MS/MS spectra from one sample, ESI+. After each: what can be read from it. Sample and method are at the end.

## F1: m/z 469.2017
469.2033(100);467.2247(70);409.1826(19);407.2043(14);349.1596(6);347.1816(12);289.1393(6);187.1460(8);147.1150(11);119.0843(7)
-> Tentative composition C21H34NaO10+. This scan alone may not settle the call. Elutes at 5.0 min.

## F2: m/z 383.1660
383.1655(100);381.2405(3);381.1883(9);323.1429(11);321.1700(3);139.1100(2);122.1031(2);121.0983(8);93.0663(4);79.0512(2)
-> Tentative composition C17H28NaO8+. This scan alone may not settle the call. Elutes at 4.7 min.

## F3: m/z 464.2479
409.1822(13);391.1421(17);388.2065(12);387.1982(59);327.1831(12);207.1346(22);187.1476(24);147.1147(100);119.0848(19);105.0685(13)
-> Tentative composition C21H38NO10+. This scan alone may not settle the call. Some main peaks are unassigned, so the spectrum may be mixed. Elutes at 5.0 min.

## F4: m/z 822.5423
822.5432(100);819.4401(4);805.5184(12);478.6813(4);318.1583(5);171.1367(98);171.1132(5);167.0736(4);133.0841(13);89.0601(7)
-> [M+NH4]+ of C38H76O17; best candidate, uncertain: CCCCCCCC(=O)OCCOCCOCCOCCOCCOCCOCCOCCOCCOCCOCCOCCOCCOCCOCCO. Likely class: Fatty Acyls. This scan alone may not settle the call. Elutes at 5.1 min.
Annotated peaks: m/z 89.0601 C4H9O2+; m/z 171.1367 C10H19O2+; m/z 805.5184 C38H77O17+; m/z 822.5432 C38H80NO17+ (precursor)
Structure candidates for C38H76O17 [M+NH4]+, most likely first: CCCCCCCC(=O)OCCOCCOCCOCCOCCOCCOCCOCCOCCOCCOCCOCCOCCOCCOCCO, p=63%; CCCCC(CC)C(=O)OCCOCCOCCOCCOCCOCCOCCOCCOCCOCCOCCOCCOCCOCCOCCO, p=3%; something else, p=34%

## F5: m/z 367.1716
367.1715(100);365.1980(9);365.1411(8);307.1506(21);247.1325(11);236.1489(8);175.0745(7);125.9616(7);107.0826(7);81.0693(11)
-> Tentative composition C17H28NaO7+. This scan alone may not settle the call. Elutes at 4.5 min.

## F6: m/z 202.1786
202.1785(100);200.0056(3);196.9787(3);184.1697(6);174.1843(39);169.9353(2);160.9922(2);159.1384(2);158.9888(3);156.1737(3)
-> Losses from the precursor: CO to 174.1843. Small ions: 174.1843 C10H24NO+, 156.1737 C10H22N+. Elutes at 4.5 min.

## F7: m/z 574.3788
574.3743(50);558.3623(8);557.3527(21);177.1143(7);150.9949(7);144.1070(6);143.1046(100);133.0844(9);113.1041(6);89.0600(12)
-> Composition C26H56NO12+; not identified further. This scan alone may not settle the call. Some main peaks are unassigned, so the spectrum may be mixed. Elutes at 4.5 min.

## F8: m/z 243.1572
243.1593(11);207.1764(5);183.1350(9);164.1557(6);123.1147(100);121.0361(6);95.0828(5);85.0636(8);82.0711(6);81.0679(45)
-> Composition C13H23O4+; not identified further. This scan alone may not settle the call. Some main peaks are unassigned, so the spectrum may be mixed. Elutes at 5.1 min.

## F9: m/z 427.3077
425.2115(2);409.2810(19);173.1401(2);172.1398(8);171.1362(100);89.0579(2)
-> Formula candidates: C25H39N4O2+ (score 0.36, explains 55%). Elutes at 5.0 min.

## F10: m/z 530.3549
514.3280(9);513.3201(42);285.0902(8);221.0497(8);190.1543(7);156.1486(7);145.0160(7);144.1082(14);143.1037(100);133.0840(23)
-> Composition C24H52NO11+; not identified further. This scan alone may not settle the call. Some main peaks are unassigned, so the spectrum may be mixed. Elutes at 4.4 min.

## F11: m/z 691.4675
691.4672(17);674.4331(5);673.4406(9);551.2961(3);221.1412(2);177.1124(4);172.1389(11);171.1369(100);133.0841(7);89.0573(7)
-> Tentative composition C32H68NO14+. What was isolated is the M+1 isotope of that ion. Elutes at 5.1 min.

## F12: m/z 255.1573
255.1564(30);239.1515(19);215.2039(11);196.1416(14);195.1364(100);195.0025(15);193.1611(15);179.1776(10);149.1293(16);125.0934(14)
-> Tentative composition C12H24NaO4+. Elutes at 4.6 min.
Annotated peaks: m/z 125.0934 C6H14NaO+; m/z 195.1364 C10H20NaO2+; m/z 255.1564 C12H24NaO4+ (precursor)

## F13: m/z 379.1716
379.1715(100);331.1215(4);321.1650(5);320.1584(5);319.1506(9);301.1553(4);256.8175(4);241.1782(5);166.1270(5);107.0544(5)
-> Tentative composition C18H28NaO7+. This scan alone may not settle the call. Elutes at 4.6 min.

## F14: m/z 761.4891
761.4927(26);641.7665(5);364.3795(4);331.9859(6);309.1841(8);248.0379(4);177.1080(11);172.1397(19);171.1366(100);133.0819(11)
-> Tentative composition C36H73O16+. Elutes at 5.1 min.
Annotated peaks: m/z 171.1366 C10H19O2+; m/z 309.1841 C21H25O2+; m/z 761.4927 C36H73O16+ (precursor)
Structure candidates for C36H72O16 [M+H]+, most likely first: CCCCC(CC)C(=O)OCCOCCOCCOCCOCCOCCOCCOCCOCCOCCOCCOCCOCCOCCO, p=14%; CCCCCCCC(=O)OCCOCCOCCOCCOCCOCCOCCOCCOCCOCCOCCOCCOCCOCCO, p=10%; something else, p=76%

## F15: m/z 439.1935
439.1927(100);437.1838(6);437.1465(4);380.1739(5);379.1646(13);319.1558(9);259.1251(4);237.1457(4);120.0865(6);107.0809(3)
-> Tentative composition C20H32NaO9+. Elutes at 4.4 min.

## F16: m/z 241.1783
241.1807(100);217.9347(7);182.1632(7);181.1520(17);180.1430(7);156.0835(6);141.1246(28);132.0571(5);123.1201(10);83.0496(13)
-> Tentative composition C14H25O3+. This scan alone may not settle the call. Elutes at 5.0 min.

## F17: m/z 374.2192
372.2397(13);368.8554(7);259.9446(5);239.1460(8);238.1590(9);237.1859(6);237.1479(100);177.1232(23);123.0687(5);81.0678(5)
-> Tentative composition C18H32NO7+. This scan alone may not settle the call. Elutes at 4.7 min.
Annotated peaks: m/z 237.1479 C14H21O3+; m/z 237.1859 C15H25O2+; m/z 238.1590 C17H20N+

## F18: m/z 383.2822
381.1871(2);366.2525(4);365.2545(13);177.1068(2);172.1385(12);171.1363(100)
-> Tentative composition C18H40NO7+. What was isolated is the M+1 isotope of that ion. Elutes at 5.0 min.

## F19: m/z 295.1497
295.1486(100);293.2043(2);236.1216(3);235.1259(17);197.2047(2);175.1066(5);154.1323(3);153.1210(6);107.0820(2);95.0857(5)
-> Small ions: 95.0857 C7H11+. Elutes at 4.4 min.

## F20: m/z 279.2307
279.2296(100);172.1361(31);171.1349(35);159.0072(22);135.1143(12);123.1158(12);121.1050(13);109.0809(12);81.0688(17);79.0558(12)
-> Tentative composition C18H31O2+. This scan alone may not settle the call. Some main peaks are unassigned, so the spectrum may be mixed. Elutes at 4.9 min.

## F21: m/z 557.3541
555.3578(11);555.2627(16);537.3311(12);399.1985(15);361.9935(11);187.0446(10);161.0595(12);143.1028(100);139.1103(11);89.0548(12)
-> Composition C26H53O12+; not identified further. This scan alone may not settle the call. Some main peaks are unassigned, so the spectrum may be mixed. Elutes at 4.5 min.

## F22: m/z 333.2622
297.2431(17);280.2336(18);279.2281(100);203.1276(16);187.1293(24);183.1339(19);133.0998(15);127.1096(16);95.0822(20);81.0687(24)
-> Tentative composition C18H37O5+. This scan alone may not settle the call. Elutes at 4.9 min.

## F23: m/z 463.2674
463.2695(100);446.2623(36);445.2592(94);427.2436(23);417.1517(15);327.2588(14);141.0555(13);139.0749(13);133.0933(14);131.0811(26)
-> Formula candidates: C25H36N4NaO3+ (score 0.09, explains 62%). Losses from the precursor: 2 H2O to 427.2436. Small ions: 131.0811 C5H11N2O2+. Elutes at 4.6 min.

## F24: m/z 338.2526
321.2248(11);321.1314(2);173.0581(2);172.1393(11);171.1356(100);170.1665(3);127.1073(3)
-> Tentative composition C16H36NO6+. Another ion of the same compound would help confirm this. Some main peaks are unassigned, so the spectrum may be mixed. Elutes at 4.9 min.

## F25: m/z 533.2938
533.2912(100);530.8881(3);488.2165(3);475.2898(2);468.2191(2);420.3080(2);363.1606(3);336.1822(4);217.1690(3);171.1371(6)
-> Tentative composition C24H46NaO11+. This scan alone may not settle the call. Elutes at 5.1 min.

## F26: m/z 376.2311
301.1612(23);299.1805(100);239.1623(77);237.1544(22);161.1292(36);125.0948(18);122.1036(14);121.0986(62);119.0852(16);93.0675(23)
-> Composition C18H34NO7+; not identified further. This scan alone may not settle the call. Some main peaks are unassigned, so the spectrum may be mixed. Elutes at 4.7 min.

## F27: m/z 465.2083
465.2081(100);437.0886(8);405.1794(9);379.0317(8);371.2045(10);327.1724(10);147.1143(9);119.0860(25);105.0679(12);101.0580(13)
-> Tentative composition C22H34NaO9+. This scan alone may not settle the call. Elutes at 4.9 min.

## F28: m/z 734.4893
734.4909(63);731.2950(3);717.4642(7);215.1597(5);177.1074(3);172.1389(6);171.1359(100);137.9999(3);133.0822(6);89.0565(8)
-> Tentative composition C34H72NO15+. Another ion of the same compound would help confirm this. Some main peaks are unassigned, so the spectrum may be mixed. Elutes at 5.1 min.

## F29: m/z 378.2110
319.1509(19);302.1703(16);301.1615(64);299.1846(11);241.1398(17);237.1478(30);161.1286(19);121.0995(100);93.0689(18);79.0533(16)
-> Composition C17H32NO8+; not identified further. This scan alone may not settle the call. Some main peaks are unassigned, so the spectrum may be mixed. Elutes at 4.7 min.

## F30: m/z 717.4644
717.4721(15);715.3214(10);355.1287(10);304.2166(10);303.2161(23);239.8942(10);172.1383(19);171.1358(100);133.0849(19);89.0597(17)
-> Tentative composition C34H69O15+. This scan alone may not settle the call. Some main peaks are unassigned, so the spectrum may be mixed. Elutes at 5.1 min.

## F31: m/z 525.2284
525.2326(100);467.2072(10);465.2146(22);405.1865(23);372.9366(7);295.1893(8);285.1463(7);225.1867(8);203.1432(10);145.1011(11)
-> Tentative composition C24H38NaO11+. This scan alone may not settle the call. Elutes at 4.9 min.

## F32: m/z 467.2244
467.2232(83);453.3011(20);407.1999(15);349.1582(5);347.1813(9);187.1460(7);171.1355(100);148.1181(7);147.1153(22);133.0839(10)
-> Tentative composition C22H36NaO9+. This scan alone may not settle the call. Some main peaks are unassigned, so the spectrum may be mixed. Elutes at 5.0 min.

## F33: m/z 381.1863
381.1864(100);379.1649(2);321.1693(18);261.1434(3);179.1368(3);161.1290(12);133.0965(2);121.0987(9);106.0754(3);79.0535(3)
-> C18H30NaO7+; most likely C18H30O7 as [M+Na]+. No structure assigned. This scan alone may not settle the call. Elutes at 4.8 min.
Annotated peaks: m/z 79.0535 C6H7+; m/z 321.1693 C18H25O5+; m/z 381.1864 C18H30NaO7+ (precursor)

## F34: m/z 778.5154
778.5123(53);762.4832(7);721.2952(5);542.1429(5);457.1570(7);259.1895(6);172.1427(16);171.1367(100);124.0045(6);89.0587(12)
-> Tentative composition C36H76NO16+. Another ion of the same compound would help confirm this. Elutes at 5.2 min.
Annotated peaks: m/z 89.0587 C4H9O2+; m/z 171.1367 C10H19O2+; m/z 259.1895 C14H27O4+; m/z 762.4832 C35H72NO16+; m/z 778.5123 C36H76NO16+ (precursor)

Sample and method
Organism or sample type: Homo sapiens
Mass spectrometer: maXis impact HD
Study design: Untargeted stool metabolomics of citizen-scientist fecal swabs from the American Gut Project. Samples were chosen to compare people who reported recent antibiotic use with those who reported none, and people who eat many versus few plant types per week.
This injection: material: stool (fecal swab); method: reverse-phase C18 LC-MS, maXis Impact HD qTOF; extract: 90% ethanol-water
Title: American Gut Phase 1 - Metabolomics
